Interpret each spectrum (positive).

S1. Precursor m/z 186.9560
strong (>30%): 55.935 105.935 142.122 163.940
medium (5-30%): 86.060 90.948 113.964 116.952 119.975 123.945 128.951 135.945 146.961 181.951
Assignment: Likely inorganic or metal-containing ion. Confidence 0.80. Observed at 0.4 min.

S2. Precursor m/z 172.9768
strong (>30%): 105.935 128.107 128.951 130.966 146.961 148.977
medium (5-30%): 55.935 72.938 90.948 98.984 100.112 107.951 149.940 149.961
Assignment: Likely inorganic or metal-containing ion. Confidence 0.80. Observed at 0.5 min.

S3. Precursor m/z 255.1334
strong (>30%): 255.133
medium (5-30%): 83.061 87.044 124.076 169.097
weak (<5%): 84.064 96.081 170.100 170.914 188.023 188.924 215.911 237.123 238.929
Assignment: Best ion formula, uncertain: C12H19N2O4+. This scan alone may not settle the call. Confidence 0.79. Observed at 0.4 min.
Assigned peaks: 83.061 = C4H7N2+ (loss of C8H12O4) | 87.044 = C4H7O2+ (loss of C8H12N2O2) | 124.076 = C7H10NO+ (loss of C5H9NO3) | 169.097 = C8H13N2O2+ (loss of C4H6O2) | 237.123 = C12H17N2O3+ (loss of H2O) | 255.133 = C12H19N2O4+ precursor

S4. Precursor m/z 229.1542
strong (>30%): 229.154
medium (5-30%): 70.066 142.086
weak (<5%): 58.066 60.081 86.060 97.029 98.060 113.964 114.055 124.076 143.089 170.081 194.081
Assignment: [M]+ of C11H21N2O3, probably Tmap, CC(C(=O)N1CCCC1C(=O)[O-])[N+](C)(C)C. Confidence 0.79. Observed at 0.4 min.
Possible structures for C11H20N2O3 [M]+ (probability): Tmap, CC(C(=O)N1CCCC1C(=O)[O-])[N+](C)(C)C: 0.79 | not listed: 0.21
Assigned peaks: 58.066 = C3H8N+ (loss of C8H13NO3) | 60.081 = C3H10N+ protonated trimethylamine | 70.066 = C4H8N+ pyrrolinium (proline/pyrrolidine immonium) | 86.060 = C4H8NO+ (loss of C7H13NO2) | 97.029 = C5H5O2+ (loss of C6H16N2O) | 98.060 = C5H8NO+ (loss of C6H13NO2) | 114.055 = C5H8NO2+ (loss of C6H13NO) | 124.076 = C7H10NO+ (loss of C4H11NO2) | 142.086 = C7H12NO2+ (loss of C4H9NO) | 170.081 = C8H12NO3+ (loss of C3H9N) | 229.154 = C11H21N2O3+ precursor

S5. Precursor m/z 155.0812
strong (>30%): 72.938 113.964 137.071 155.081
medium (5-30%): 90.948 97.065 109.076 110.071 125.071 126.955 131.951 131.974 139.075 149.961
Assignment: Ion C7H11N2O2+, likely [M+H]+ of C7H10N2O2; structure open. Much of the strong signal is not assigned to this ion. Observed at 0.5 min.

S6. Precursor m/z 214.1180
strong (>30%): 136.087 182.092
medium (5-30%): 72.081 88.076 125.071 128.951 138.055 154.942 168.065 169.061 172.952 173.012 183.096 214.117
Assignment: Ion C9H16N3O3+, likely [M+H]+ of C9H15N3O3; structure open. Confidence 0.74. Observed at 0.5 min.
Assigned peaks: 72.081 = C4H10N+ (loss of C5H6N2O3) | 88.076 = C4H10NO+ (loss of C5H6N2O2) | 125.071 = C6H9N2O+ (loss of C3H7NO2) | 136.087 = C7H10N3+ (loss of C2H6O3) | 138.055 = C7H8NO2+ (loss of C2H8N2O) | 168.065 = C8H10NO3+ (loss of CH6N2) | 169.061 = C7H9N2O3+ (loss of C2H7N) | 182.092 = C8H12N3O2+ (loss of CH4O) | 214.117 = C9H16N3O3+ precursor

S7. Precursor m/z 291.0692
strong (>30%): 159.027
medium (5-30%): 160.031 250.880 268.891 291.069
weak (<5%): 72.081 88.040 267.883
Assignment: [M+Na]+ of C10H12N4O5; best candidate, uncertain: Inosine, O=c1nc[nH]c2c1ncn2C1OC(CO)C(O)C1O. Confidence 0.58. Observed at 0.4 min.
Possible structures for C10H12N4O5 [M+Na]+ (probability): Inosine, O=c1nc[nH]c2c1ncn2C1OC(CO)C(O)C1O: 0.58 | O=C1N=CN=C2C1C=NN2C1OC(CO)C(O)C1O: 0.04 | not listed: 0.38
Assigned peaks: 159.027 = C5H4N4NaO+ (loss of C5H8O4) | 291.069 = C10H12N4NaO5+ precursor

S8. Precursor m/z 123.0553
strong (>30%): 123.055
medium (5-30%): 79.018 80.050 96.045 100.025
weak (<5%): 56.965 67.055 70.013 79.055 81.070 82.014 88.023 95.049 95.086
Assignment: [M+H]+ of C6H6N2O, probably Nicotinamide, NC(=O)c1cccnc1. Likely class: Pyridines and derivatives. Confidence 0.86. Observed at 0.5 min.
Possible structures for C6H6N2O [M+H]+ (probability): Nicotinamide, NC(=O)c1cccnc1: 0.86 | not listed: 0.14
Assigned peaks: 67.055 = C5H7+ (loss of CN2O) | 79.018 = C5H3O+ (loss of CH4N2) | 80.050 = C5H6N+ (loss of HNCO) | 96.045 = C5H6NO+ (loss of HCN) | 123.055 = C6H7N2O+ precursor

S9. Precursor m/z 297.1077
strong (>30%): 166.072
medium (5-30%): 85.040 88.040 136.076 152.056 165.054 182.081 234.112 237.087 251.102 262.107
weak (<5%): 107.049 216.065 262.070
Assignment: [M+H]+ of C13H16N2O6; a weak lead is Aspartyltyrosine, NC(CC(=O)O)C(=O)NC(Cc1ccc(O)cc1)C(=O)O or something close to it. Confidence 0.60. Observed at 0.5 min.
Possible structures for C13H16N2O6 [M+H]+ (probability): Aspartyltyrosine, NC(CC(=O)O)C(=O)NC(Cc1ccc(O)cc1)C(=O)O: 0.60 | NC(CC(=O)NC(Cc1ccc(O)cc1)C(=O)O)C(=O)O: 0.08 | not listed: 0.32
Assigned peaks: 85.040 = C3H5N2O+ | 88.040 = C3H6NO2+ | 136.076 = C8H10NO+ (loss of C5H7NO5) | 152.056 = C4H10NO5+ (loss of C9H7NO) | 165.054 = C9H9O3+ (loss of C4H8N2O3) | 166.072 = C5H12NO5+ (loss of C8H5NO) | 182.081 = C9H12NO3+ (loss of C4H5NO3) | 216.065 = C12H10NO3+ (loss of CH7NO3) | 237.087 = C11H13N2O4+ (loss of C2H4O2) | 251.102 = C12H15N2O4+ (loss of CH2O2)

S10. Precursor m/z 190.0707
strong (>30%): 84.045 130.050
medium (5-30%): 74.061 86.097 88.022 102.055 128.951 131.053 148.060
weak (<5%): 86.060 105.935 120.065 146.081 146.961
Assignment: [M+H]+ of C7H11NO5; best candidate, uncertain: N-acetyl-dl-glutamic acid, CC(=O)NC(CCC(=O)O)C(=O)O. Likely class: Carboxylic acids and derivatives. Confidence 0.61. Observed at 0.4 min.
Possible structures for C7H11NO5 [M+H]+ (probability): N-acetyl-dl-glutamic acid, CC(=O)NC(CCC(=O)O)C(=O)O: 0.61 | not listed: 0.39
Assigned peaks: 74.061 = C3H8NO+ (loss of C4H4O4) | 84.045 = C4H6NO+ (loss of C3H6O4) | 102.055 = C4H8NO2+ (loss of C3H4O3) | 130.050 = C5H8NO3+ (loss of C2H4O2) | 148.060 = C5H10NO4+ (loss of C2H2O)

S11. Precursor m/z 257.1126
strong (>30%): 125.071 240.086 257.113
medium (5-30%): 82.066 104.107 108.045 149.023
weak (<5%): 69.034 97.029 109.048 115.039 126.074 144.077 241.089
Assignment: [M+H]+ of C11H16N2O5; best candidate, uncertain: 1-(beta-Ribofuranosyl)-1,4-dihydronicotinamide, NC(=O)C1=CN(C2OC(CO)C(O)C2O)C=CC1. Confidence 0.53. Observed at 0.4 min.
Possible structures for C11H16N2O5 [M+H]+ (probability): 1-(beta-Ribofuranosyl)-1,4-dihydronicotinamide, NC(=O)C1=CN(C2OC(CO)C(O)C2O)C=CC1: 0.53 | O=C(NC1OC(CO)C(O)C1O)C1=CN=CCC1: 0.04 | not listed: 0.43
Assigned peaks: 82.066 = C5H8N+ (loss of C6H9NO5) | 97.029 = C5H5O2+ (loss of C6H12N2O3) | 104.107 = C5H14NO+ (loss of C6H3NO4) | 108.045 = C6H6NO+ (loss of C5H11NO4) | 125.071 = C6H9N2O+ (loss of C5H8O4) | 149.023 = C8H5O3+ (loss of C3H12N2O2) | 240.086 = C11H14NO5+ (loss of NH3) | 257.113 = C11H17N2O5+ precursor

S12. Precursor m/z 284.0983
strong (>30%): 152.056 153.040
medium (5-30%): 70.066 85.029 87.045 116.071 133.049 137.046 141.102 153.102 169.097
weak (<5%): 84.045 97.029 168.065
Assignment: [M+H]+ of C10H13N5O5; best candidate, uncertain: Guanosine, Nc1nc2c(ncn2C2OC(CO)C(O)C2O)c(=O)[nH]1. Confidence 0.64. Observed at 0.4 min.
Possible structures for C10H13N5O5 [M+H]+ (probability): Guanosine, Nc1nc2c(ncn2C2OC(CO)C(O)C2O)c(=O)[nH]1: 0.64 | not listed: 0.36
Assigned peaks: 70.066 = C4H8N+ | 85.029 = C4H5O2+ (loss of C6H9N5O3) | 87.045 = C4H7O2+ (loss of C6H7N5O3) | 97.029 = C5H5O2+ (loss of C5H9N5O3) | 116.071 = C5H10NO2+ (loss of C5H4N4O3) | 133.049 = C5H9O4+ (loss of C5H5N5O) | 141.102 = C7H13N2O+ (loss of C3HN3O4) | 152.056 = C5H6N5O+ (loss of C5H8O4) | 153.040 = C5H5N4O2+ (loss of C5H9NO3) | 153.102 = C8H13N2O+ (loss of C2HN3O4) | 168.065 = C8H10NO3+ (loss of C2H4N4O2) | 169.097 = C8H13N2O2+ (loss of C2HN3O3)

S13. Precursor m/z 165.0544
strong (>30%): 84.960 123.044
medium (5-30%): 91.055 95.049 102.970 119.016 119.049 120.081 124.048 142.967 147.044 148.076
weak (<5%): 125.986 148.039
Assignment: Ion formula C9H9O3+; adduct and structure open. Much of the strong signal is not assigned to this ion. Observed at 0.4 min.

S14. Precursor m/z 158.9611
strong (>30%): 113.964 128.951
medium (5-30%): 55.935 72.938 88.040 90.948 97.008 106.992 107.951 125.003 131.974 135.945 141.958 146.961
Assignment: Likely inorganic or metal-containing ion. Confidence 0.80. Observed at 0.4 min.

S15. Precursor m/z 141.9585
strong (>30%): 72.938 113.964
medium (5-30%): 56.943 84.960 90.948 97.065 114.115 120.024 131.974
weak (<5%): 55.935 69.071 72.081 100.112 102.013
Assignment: Likely inorganic or metal-containing ion. Confidence 0.80. Observed at 0.4 min.

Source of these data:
Source: Homo sapiens
Instrument: Q Exactive
Study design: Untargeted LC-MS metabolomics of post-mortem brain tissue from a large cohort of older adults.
Material: brain tissue
Data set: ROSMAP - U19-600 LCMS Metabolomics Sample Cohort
